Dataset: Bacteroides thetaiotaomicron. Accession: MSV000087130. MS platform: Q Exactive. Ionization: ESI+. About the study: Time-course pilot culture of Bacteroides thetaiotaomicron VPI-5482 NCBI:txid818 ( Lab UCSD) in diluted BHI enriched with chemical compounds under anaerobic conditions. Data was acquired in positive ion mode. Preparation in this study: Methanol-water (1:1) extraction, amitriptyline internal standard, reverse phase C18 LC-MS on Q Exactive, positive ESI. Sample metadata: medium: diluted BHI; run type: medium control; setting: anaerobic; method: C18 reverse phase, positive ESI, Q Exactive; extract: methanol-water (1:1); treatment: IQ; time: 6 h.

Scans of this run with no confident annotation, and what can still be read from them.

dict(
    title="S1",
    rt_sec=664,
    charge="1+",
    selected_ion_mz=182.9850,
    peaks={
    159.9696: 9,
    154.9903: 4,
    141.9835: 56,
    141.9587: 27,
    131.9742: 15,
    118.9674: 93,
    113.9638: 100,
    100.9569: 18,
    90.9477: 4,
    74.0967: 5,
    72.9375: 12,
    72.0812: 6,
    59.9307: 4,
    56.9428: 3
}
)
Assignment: Likely inorganic or metal-containing ion.

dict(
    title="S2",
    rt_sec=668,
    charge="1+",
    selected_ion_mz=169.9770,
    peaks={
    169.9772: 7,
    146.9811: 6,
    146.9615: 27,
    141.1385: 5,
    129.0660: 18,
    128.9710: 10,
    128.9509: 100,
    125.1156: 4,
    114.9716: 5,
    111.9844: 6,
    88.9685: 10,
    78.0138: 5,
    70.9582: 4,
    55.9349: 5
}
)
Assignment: Likely inorganic or metal-containing ion.

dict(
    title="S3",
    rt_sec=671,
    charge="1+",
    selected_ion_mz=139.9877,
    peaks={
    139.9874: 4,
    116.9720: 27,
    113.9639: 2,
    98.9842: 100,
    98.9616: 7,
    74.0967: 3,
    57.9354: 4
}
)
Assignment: Likely inorganic or metal-containing ion.

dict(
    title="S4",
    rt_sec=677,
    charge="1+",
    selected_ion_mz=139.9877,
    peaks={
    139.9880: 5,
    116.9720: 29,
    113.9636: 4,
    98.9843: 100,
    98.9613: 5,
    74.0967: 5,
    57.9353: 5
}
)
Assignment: Likely inorganic or metal-containing ion.

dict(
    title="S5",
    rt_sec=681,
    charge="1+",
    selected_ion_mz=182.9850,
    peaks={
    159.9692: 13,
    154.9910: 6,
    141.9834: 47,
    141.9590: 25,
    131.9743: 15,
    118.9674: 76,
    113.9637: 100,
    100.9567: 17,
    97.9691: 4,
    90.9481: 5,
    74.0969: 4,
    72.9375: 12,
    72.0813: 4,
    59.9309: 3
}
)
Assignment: Probably not a sample metabolite as such: iron adduct ion, FeC5H7N2O2+.

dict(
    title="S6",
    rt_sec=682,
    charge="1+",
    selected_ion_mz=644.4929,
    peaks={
    490.6682: 4,
    459.2794: (6, "C20H43O11+"),
    266.8010: 4,
    235.8009: 4,
    221.1386: (5, "C10H21O5+"),
    177.1125: (14, "C8H17O4+"),
    133.0860: (63, "C6H13O3+"),
    89.0598: (100, "C4H9O2+"),
    87.0444: (7, "C4H7O2+")
}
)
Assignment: Likely formula C32H66O11 ([M+NH4]+, ion C32H70NO11+). Likely class: Organooxygen compounds.
Ranked candidates for C32H66O11 [M+NH4]+: CCCCCCCCCCCCOCCOCCOCCOCCOCCOCCOCCOCCOCCOCCO: 37%; CC(C)CC(C)CC(CC(C)C)OCCOCCOCCOCCOCCOCCOCCOCCOCCOCCO: 6%; CCCCCCCCCCC(C)OCCOCCOCCOCCOCCOCCOCCOCCOCCOCCO (in silico): 4%; other: 53%

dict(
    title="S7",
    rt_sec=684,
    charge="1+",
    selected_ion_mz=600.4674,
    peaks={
    436.8221: 3,
    430.8909: 3,
    415.2550: (10, "C18H39O10+"),
    388.0477: 3,
    327.2003: 4,
    177.1123: (13, "C8H17O4+"),
    133.0860: (66, "C6H13O3+"),
    92.9040: 3,
    89.0598: (100, "C4H9O2+"),
    87.0442: (8, "C4H7O2+")
}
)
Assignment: Likely Polidocanol, CCCCCCCCCCCCOCCOCCOCCOCCOCCOCCOCCOCCOCCO or a close isomer (C30H62O10, [M+NH4]+). Likely class: Organooxygen compounds.
Ranked candidates for C30H62O10 [M+NH4]+: Polidocanol, CCCCCCCCCCCCOCCOCCOCCOCCOCCOCCOCCOCCOCCO: 85%; other: 15%

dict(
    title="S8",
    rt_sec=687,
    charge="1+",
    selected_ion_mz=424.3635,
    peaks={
    239.1491: (77, "C10H23O6+"),
    209.7953: 3,
    203.9516: 2,
    195.1230: (4, "C8H19O5+"),
    185.0248: 3,
    177.1123: 10,
    151.0964: (5, "C6H15O4+"),
    133.0860: 73,
    89.0598: 100
}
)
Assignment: Likely Laureth-5, CCCCCCCCCCCCOCCOCCOCCOCCOCCO or a close isomer (C22H46O6, [M+NH4]+). Likely class: Organooxygen compounds.
Ranked candidates for C22H46O6 [M+NH4]+: Laureth-5, CCCCCCCCCCCCOCCOCCOCCOCCOCCO: 49%; CCCCCCCCCCC(C)OCCOCCOCCOCCOCCO: 17%; CCCCCCCCCC(CC)OCCOCCOCCOCCOCCO: 9%; CCCCCCCC(CCCC)OCCOCCOCCOCCOCCO: 4%; other: 21%

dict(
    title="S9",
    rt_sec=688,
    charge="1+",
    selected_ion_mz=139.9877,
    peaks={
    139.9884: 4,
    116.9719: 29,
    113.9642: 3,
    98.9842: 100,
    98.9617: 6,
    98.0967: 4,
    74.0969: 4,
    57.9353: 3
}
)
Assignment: Likely inorganic or metal-containing ion.

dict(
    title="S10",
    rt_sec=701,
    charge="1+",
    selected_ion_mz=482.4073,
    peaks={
    283.1754: (59, "C12H27O7+"),
    278.0266: 3,
    195.1235: (4, "C8H19O5+"),
    177.1121: 13,
    133.0859: 62,
    89.0598: 100,
    78.0579: 2,
    55.9658: 2
}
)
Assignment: [M+NH4]+ of C25H52O7; a weak lead is CCCCCCCCCCCCCOCCOCCOCCOCCOCCOCCO or something close to it. Likely class: Organooxygen compounds.
Ranked candidates for C25H52O7 [M+NH4]+: CCCCCCCCCCCCCOCCOCCOCCOCCOCCOCCO: 50%; other: 50%

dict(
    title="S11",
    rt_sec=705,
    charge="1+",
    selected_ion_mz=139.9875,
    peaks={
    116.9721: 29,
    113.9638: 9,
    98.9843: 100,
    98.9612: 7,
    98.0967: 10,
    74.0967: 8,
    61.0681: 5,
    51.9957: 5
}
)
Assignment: Likely inorganic or metal-containing ion.

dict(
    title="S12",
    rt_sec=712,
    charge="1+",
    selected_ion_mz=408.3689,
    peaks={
    195.1228: (100, "C8H19O5+"),
    177.1131: 8,
    151.0974: (8, "C6H15O4+"),
    133.0861: 43,
    107.0705: (5, "C4H11O3+"),
    89.0598: 77,
    71.0861: 2,
    57.0705: 2
}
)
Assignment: [M+NH4]+ of C22H46O5; a weak lead is 2-[2-[2-(2-tetradecoxyethoxy)ethoxy]ethoxy]ethanol, CCCCCCCCCCCCCCOCCOCCOCCOCCO or something close to it. Likely class: Organooxygen compounds.
Ranked candidates for C22H46O5 [M+NH4]+: 2-[2-[2-(2-tetradecoxyethoxy)ethoxy]ethoxy]ethanol, CCCCCCCCCCCCCCOCCOCCOCCOCCO: 64%; other: 36%

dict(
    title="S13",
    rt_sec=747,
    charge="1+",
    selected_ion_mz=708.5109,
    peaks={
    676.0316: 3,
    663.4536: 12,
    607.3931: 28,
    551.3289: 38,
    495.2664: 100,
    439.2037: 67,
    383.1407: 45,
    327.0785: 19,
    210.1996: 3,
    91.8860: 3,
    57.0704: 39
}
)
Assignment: Losses from the precursor: C2H7N to 663.4536. Low-mass fragments fit 57.0704 C4H9+. Ranked ion formulas (unconfirmed): C44H71NO4P+ (91% of fragment height). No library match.

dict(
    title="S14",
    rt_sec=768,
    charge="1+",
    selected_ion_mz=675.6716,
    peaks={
    338.3418: (100, "C22H44NO+"),
    321.3158: (29, "C22H41O+"),
    303.3059: (18, "C22H39+"),
    149.1327: (9, "C11H17+"),
    135.1171: (16, "C10H15+"),
    121.1013: (12, "C9H13+"),
    111.1168: (11, "C8H15+"),
    97.1010: (27, "C7H13+"),
    95.0855: (16, "C7H11+"),
    83.0858: (24, "C6H11+"),
    81.0702: (20, "C6H9+"),
    69.0702: (24, "C5H9+"),
    57.0704: (17, "C4H9+"),
    55.0548: (9, "C4H7+")
}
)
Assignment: Ion formula probably C44H87N2O2+. This scan alone may not settle the call.

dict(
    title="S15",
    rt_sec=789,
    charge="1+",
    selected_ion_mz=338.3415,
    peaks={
    338.3418: (100, "C22H44NO+ (precursor)"),
    321.3150: (37, "C22H41O+ loss of NH3"),
    303.3049: (25, "C22H39+ loss of H2O + NH3"),
    135.1169: (25, "C10H15+"),
    121.1012: (28, "C9H13+"),
    111.1167: (28, "C8H15+"),
    109.1013: (17, "C8H13+"),
    97.1013: (41, "C7H13+"),
    95.0856: (31, "C7H11+"),
    83.0858: (43, "C6H11+"),
    81.0701: (32, "C6H9+"),
    71.0859: (23, "C5H11+"),
    69.0703: (44, "C5H9+"),
    57.0704: (30, "C4H9+")
}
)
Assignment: Likely formula C22H43NO ([M+H]+, ion C22H44NO+). Likely class: Fatty Acyls.

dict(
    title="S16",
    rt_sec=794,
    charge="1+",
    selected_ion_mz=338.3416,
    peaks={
    338.3421: (100, "C22H44NO+ (precursor)"),
    321.3155: (20, "C22H41O+ loss of NH3"),
    303.3052: (20, "C22H39+ loss of H2O + NH3"),
    135.1169: (15, "C10H15+"),
    121.1012: (17, "C9H13+"),
    111.1172: (15, "C8H15+"),
    109.1015: (13, "C8H13+"),
    97.1013: (39, "C7H13+"),
    95.0856: (23, "C7H11+"),
    83.0857: (38, "C6H11+"),
    81.0702: (20, "C6H9+"),
    71.0858: (18, "C5H11+"),
    69.0703: (32, "C5H9+"),
    57.0704: (27, "C4H9+")
}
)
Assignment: Likely formula C22H43NO ([M+H]+, ion C22H44NO+). Likely class: Fatty Acyls.

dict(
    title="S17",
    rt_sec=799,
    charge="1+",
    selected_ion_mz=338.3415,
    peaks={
    338.3422: (100, "C22H44NO+ (precursor)"),
    321.3161: (17, "C22H41O+ loss of NH3"),
    303.3040: (20, "C22H39+ loss of H2O + NH3"),
    135.1169: (17, "C10H15+"),
    121.1013: (13, "C9H13+"),
    114.0913: (15, "C6H12NO+"),
    111.1169: (12, "C8H15+"),
    97.1012: (35, "C7H13+"),
    95.0857: (20, "C7H11+"),
    83.0856: (40, "C6H11+"),
    81.0699: (17, "C6H9+"),
    69.0702: (32, "C5H9+"),
    57.0704: (18, "C4H9+"),
    55.0547: (14, "C4H7+")
}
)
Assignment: Likely formula C22H43NO ([M+H]+, ion C22H44NO+). Likely class: Fatty Acyls.

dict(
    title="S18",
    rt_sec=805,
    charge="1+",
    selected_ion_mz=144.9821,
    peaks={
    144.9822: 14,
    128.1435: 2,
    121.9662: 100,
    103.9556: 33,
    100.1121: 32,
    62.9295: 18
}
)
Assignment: Likely inorganic or metal-containing ion.

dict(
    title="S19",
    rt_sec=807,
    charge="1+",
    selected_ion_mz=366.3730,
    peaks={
    366.3738: (100, "C24H48NO+ (precursor)"),
    349.3470: (23, "C24H45O+ loss of NH3"),
    331.3349: (13, "C24H43+ loss of H2O + NH3"),
    284.2955: (66, "C18H38NO+ loss of C6H10"),
    149.1326: (11, "C11H17+"),
    135.1169: (14, "C10H15+"),
    97.1015: (34, "C7H13+"),
    95.0856: (26, "C7H11+"),
    83.0857: (19, "C6H11+"),
    81.0702: (20, "C6H9+"),
    71.0860: (15, "C5H11+"),
    69.0702: (30, "C5H9+"),
    57.0705: (23, "C4H9+"),
    55.0548: (18, "C4H7+")
}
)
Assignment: Tentatively the lipid FA 24:1 amide (C24H47NO, [M+H]+).

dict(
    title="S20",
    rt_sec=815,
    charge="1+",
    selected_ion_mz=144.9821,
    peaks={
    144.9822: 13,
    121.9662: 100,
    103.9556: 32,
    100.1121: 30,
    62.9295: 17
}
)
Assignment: Likely inorganic or metal-containing ion.

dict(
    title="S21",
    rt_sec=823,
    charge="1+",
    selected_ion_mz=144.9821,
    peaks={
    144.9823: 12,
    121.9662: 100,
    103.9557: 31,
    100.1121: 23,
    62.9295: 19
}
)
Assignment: Likely inorganic or metal-containing ion.

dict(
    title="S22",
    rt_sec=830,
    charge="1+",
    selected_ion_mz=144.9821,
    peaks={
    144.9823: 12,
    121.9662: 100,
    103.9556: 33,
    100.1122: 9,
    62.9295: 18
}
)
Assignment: Likely inorganic or metal-containing ion.

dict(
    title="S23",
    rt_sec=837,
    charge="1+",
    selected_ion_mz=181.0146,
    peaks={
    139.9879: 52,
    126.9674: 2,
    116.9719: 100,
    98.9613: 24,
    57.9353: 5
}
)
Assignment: Likely inorganic or metal-containing ion.

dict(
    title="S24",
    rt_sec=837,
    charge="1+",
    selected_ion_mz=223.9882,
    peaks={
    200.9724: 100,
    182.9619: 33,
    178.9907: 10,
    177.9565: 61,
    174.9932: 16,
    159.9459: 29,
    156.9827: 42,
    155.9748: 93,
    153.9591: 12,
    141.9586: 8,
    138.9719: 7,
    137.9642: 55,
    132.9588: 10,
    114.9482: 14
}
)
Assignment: Likely inorganic or metal-containing ion.

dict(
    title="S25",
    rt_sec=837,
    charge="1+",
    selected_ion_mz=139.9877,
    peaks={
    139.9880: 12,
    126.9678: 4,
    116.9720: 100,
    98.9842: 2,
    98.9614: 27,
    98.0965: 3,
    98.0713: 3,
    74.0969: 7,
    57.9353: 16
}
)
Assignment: Probably not a sample metabolite as such: nickel adduct ion, NiC4H6N2+.

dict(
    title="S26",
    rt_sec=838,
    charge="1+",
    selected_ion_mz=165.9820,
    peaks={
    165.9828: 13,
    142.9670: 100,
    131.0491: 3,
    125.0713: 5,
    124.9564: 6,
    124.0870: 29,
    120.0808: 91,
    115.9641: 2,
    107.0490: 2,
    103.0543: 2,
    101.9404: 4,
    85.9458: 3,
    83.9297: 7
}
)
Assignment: Probably not a sample metabolite as such: iron adduct ion, FeC5H6N2O+.

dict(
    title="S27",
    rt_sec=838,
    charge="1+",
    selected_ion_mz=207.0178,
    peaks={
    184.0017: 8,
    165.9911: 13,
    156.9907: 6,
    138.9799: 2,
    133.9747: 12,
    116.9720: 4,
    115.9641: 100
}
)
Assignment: Likely inorganic or metal-containing ion.

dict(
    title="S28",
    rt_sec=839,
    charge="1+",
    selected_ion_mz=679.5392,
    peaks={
    538.5206: (100, "C34H68NO3+"),
    520.5134: 9,
    312.2899: (27, "C19H38NO2+"),
    294.2789: (12, "C19H36NO+"),
    270.2794: (6, "C17H36NO+"),
    252.2690: (11, "C17H34N+"),
    109.1011: (6, "C8H13+"),
    97.1013: (10, "C7H13+"),
    95.0856: (16, "C7H11+"),
    84.0443: (6, "C4H6NO+"),
    83.0856: (10, "C6H11+"),
    81.0701: (20, "C6H9+"),
    67.0546: (10, "C5H7+"),
    60.0449: (11, "C2H6NO+")
}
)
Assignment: Tentatively the lipid PE-Cer 34:0;O3 (C36H75N2O7P, [M+H]+).

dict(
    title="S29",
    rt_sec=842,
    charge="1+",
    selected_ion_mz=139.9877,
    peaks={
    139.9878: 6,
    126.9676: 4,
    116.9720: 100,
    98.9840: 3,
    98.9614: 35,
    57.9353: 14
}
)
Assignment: Likely inorganic or metal-containing ion.
